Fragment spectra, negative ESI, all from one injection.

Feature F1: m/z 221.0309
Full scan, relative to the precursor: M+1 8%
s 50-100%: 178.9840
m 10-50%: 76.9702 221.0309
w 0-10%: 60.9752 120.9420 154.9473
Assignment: Likely inorganic or metal-containing ion. Estimated probability 0.80. Retention 9.2 min. Collision energy 77.

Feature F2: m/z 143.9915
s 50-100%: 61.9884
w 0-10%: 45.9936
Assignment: Reads as salt cluster ion (C2H3NO5Na-). This scan alone may not settle the call. Estimated probability 0.95. Retention 9.2 min. Collision energy 77.

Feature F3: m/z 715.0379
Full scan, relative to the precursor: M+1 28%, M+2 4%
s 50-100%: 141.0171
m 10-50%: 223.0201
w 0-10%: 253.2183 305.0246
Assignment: Reads as salt cluster ion (C18H27O18Na8-). Estimated probability 0.65. Retention 9.2 min. Collision energy 77.

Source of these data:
Organism: Escherichia coli
Instrument: Thermo Orbitrap Exploris 240
Preparation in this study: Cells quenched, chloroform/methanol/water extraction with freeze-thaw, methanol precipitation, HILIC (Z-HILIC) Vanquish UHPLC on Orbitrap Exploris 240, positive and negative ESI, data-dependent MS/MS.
Treatment: untreated growth control
Time: 0 h
Material: bacterial cell pellet
Strain: clinical isolate
Data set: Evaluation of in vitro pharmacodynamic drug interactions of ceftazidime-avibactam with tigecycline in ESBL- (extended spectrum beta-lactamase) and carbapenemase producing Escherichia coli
